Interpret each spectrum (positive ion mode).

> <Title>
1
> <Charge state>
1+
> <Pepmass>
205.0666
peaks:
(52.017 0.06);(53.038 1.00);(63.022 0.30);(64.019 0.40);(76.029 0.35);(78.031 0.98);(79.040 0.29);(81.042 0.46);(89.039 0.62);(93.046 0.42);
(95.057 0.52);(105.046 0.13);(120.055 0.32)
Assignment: Small ions: 89.039 C7H5+, 52.017 C3H2N+. RT = 22 s

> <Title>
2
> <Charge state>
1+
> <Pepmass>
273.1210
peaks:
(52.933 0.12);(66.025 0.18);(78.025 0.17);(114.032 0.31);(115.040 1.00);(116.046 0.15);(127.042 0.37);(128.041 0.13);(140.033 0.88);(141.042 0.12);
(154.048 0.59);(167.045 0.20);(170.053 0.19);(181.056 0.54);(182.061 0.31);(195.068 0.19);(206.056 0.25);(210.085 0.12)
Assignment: Likely formula C15H16N2O3 ([M+H]+, ion C15H17N2O3+). A better scan would help confirm this. RT = 62 s.
Fragment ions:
m/z 115.040 C5H7O3+
m/z 140.033 C6H6NO3+
m/z 154.048 C7H8NO3+
m/z 167.045 C7H7N2O3+
m/z 182.061 C12H8NO+
Chance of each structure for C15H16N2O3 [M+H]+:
OCC(O)C(O)Cc1nccc2c1[nH]c1ccccc12 (in silico) 9%
4-(9H-Pyrido[3,4-b]indol-1-yl)-1,2,4-butanetriol, OCC(O)CC(O)c1nccc2c1[nH]c1ccccc12 3%
something else 88%

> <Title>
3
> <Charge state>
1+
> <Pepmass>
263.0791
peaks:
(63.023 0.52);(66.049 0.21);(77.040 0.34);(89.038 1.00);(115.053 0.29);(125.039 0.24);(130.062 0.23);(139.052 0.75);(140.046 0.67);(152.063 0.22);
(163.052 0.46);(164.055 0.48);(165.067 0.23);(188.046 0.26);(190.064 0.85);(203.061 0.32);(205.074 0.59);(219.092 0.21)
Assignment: Precursor loses C2H5NO2 to 188.046. Small ions: 63.023 C5H3+. RT = 85 s

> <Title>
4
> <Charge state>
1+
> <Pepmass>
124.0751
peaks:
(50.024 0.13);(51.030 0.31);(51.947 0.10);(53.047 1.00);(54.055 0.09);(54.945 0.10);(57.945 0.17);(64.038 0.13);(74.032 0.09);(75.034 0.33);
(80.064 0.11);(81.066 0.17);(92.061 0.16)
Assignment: Tentative composition C7H10NO+. A better scan would help confirm this. Some main peaks are unassigned, so the spectrum may be mixed. RT = 86 s

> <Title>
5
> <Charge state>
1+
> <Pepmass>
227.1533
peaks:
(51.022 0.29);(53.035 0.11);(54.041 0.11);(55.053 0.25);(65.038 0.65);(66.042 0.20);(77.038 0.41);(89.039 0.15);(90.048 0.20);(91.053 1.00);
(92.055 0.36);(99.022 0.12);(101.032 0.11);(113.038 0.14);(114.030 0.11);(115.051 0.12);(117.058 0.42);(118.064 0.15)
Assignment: Likely formula C15H18N2 ([M+H]+, ion C15H19N2+). RT = 93 s.
Fragment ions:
m/z 51.022 C4H3+
m/z 55.053 C4H7+
m/z 65.038 C5H5+
m/z 77.038 C6H5+
m/z 89.039 C7H5+
m/z 91.053 C7H7+
m/z 113.038 C9H5+
m/z 118.064 C8H8N+

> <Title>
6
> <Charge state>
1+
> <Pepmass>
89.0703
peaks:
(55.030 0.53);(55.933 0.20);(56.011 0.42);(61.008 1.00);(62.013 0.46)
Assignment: Tentative composition C3H9N2O+. A better scan would help confirm this. Some main peaks are unassigned, so the spectrum may be mixed. RT = 95 s

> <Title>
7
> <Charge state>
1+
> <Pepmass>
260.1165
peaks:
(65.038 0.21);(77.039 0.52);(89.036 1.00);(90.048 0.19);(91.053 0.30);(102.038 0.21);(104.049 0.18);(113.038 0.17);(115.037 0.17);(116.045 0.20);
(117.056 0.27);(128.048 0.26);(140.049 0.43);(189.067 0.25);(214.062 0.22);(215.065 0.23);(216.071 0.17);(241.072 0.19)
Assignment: Small ions: 77.039 C6H5+. RT = 96 s

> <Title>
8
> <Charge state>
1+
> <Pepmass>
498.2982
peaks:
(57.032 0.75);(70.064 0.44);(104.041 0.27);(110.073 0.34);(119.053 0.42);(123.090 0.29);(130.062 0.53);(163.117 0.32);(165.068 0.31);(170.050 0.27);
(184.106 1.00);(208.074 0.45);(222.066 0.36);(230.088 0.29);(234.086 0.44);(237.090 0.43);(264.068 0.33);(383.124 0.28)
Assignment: Small ions: 70.064 C4H8N+, 57.032 C3H5O+. Commonly read as 70.064 (proline immonium), though other structures fit. RT = 99 s

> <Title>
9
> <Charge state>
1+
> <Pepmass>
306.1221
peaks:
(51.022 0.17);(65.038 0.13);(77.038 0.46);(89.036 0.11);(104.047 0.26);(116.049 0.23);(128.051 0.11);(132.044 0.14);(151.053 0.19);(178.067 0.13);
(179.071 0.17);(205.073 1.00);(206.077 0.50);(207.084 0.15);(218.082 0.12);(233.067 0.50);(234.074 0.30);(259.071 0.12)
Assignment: Candidate ion formulas, none certain: C9H26NO6P2+ (score 0.24, explains 87%). RT = 109 s

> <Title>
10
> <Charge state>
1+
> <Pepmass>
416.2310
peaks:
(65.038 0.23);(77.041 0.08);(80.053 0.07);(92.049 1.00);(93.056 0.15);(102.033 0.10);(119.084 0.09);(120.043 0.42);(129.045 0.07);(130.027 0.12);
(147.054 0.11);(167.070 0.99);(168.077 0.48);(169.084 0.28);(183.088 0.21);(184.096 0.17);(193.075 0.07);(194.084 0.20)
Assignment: Likely formula C26H29N3O2 ([M+H]+, ion C26H30N3O2+). RT = 135 s.
Fragment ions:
m/z 65.038 C5H5+
m/z 92.049 C6H6N+
m/z 102.033 C7H4N+
m/z 119.084 C9H11+
m/z 120.043 C7H6NO+
m/z 129.045 C8H5N2+
m/z 147.054 C8H7N2O+
m/z 193.075 C13H9N2+

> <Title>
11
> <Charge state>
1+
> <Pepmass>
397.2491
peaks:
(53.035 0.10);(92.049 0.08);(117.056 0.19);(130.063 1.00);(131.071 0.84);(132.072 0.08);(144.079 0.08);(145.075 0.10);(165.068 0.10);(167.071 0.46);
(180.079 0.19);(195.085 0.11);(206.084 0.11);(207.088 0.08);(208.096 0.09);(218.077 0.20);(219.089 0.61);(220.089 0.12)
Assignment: Candidate ion formulas, none certain: C21H37N2O3S+ (score 0.10, explains 87%). RT = 139 s

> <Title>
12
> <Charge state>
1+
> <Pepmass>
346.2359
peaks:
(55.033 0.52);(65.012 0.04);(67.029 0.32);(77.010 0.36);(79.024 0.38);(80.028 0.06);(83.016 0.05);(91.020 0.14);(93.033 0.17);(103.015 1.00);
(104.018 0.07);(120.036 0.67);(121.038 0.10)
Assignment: Composition C21H32NO3+; not identified further. A better scan would help confirm this. Some main peaks are unassigned, so the spectrum may be mixed. RT = 145 s

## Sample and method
Source: Antarctic bacteria
Mass spectrometer: Agilent QTOF
Preparation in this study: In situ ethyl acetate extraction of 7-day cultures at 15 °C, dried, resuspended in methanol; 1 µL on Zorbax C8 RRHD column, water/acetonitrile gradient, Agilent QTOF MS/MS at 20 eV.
Medium: M2
Data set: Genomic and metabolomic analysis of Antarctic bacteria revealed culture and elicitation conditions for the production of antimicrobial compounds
